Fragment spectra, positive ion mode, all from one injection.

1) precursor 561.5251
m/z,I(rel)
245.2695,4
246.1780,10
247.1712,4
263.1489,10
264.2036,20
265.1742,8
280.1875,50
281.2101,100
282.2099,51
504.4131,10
Ion formula probably C36H67N2O2+. The selected precursor is its M+2 isotope peak. Eluted at 21.3 min.

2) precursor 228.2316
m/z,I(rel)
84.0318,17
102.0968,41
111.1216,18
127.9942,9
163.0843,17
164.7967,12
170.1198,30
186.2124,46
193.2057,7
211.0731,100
Ion formula probably C14H30NO+. This scan alone may not settle the call. Some main peaks are unassigned, so the spectrum may be mixed. Eluted at 21.4 min.

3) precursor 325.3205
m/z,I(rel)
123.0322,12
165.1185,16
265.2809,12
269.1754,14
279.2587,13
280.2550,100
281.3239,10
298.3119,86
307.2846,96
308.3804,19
Composition C20H41N2O+; not identified further. This scan alone may not settle the call. Some main peaks are unassigned, so the spectrum may be mixed. Eluted at 21.5 min.

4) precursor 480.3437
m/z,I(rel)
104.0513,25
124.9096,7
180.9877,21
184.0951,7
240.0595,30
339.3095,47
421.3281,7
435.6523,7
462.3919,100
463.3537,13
Composition C24H51NO6P+; not identified further. This scan alone may not settle the call. Some main peaks are unassigned, so the spectrum may be mixed. Eluted at 21.6 min.

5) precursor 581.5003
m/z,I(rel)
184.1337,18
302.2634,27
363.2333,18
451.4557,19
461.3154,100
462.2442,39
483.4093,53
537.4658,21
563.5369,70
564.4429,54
Ion formula probably C36H66N2NaO2+. This ion alone may not settle the call. Some main peaks are unassigned, so the spectrum may be mixed. Eluted at 21.6 min.

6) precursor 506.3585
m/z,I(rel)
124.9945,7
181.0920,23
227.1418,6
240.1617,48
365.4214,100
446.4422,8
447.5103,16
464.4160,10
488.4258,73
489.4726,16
Composition C26H53NO6P+; not identified further. This scan alone may not settle the call. Some main peaks are unassigned, so the spectrum may be mixed. Eluted at 21.7 min.

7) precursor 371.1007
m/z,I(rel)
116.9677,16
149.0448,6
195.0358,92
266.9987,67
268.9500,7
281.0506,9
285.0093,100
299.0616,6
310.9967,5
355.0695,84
Likely siloxane background ion. Eluted at 21.8 min.

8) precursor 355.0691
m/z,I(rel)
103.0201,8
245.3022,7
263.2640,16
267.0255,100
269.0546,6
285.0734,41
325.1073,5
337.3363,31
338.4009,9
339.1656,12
Likely siloxane background ion. This scan alone may not settle the call. Eluted at 21.8 min.

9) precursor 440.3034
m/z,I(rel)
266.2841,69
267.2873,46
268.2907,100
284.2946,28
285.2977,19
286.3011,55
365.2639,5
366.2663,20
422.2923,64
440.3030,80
Ion formula probably C21H45NO6P+. The selected precursor is its M+2 isotope peak. Eluted at 21.8 min.

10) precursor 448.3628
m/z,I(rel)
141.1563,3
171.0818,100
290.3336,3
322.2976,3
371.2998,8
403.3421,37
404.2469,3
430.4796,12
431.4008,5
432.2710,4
Ion formula probably C24H50NO6+. This scan alone may not settle the call. Eluted at 22.0 min.

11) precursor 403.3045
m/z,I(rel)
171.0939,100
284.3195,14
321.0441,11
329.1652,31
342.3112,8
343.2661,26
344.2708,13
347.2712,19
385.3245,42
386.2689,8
Ion formula probably C22H43O6+. This scan alone may not settle the call. Some main peaks are unassigned, so the spectrum may be mixed. Eluted at 22.0 min.

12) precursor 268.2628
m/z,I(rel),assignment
97.1009,12,C7H13+
111.1167,7,C8H15+
114.0912,9,C6H12NO+
128.1069,8,C7H14NO+
135.1169,9,C10H15+
149.1325,10,
163.1480,8,
233.2264,35,C17H29+ loss of H2O + NH3
251.2370,31,C17H31O+ loss of NH3
268.2639,100,C17H34NO+ (precursor)
Likely the lipid FA 17:1 amide (C17H33NO, [M+H]+). Eluted at 22.0 min.

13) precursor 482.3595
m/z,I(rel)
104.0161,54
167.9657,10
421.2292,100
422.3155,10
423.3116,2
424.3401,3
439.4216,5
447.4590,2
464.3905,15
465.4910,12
Composition C24H53NO6P+; not identified further. This scan alone may not settle the call. Some main peaks are unassigned, so the spectrum may be mixed. Eluted at 22.1 min.

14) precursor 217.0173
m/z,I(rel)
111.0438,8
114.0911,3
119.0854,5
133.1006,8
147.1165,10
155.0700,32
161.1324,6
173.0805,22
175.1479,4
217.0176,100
Low-mass fragments fit 111.0438 C6H7O2+. No confident formula. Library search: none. Eluted at 22.1 min.

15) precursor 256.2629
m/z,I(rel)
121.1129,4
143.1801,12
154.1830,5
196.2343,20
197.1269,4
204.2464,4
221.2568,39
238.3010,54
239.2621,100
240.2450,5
Ion formula probably C16H34NO+. Some main peaks are unassigned, so the spectrum may be mixed. Eluted at 22.1 min.

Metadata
Source: Homo sapiens
Mass spectrometer: LTQ Orbitrap Velos
Preparation in this study: MPLEx chloroform/methanol extraction; lipid (organic) phase dried and analysed by LC-MS/MS in positive mode on an LTQ Orbitrap Velos.
Run details: material: Calu-3 2B4 cells; treatment: MERS-CoV delta35 mutant infection; method: lipidomics, positive mode; time: 3 hours
Data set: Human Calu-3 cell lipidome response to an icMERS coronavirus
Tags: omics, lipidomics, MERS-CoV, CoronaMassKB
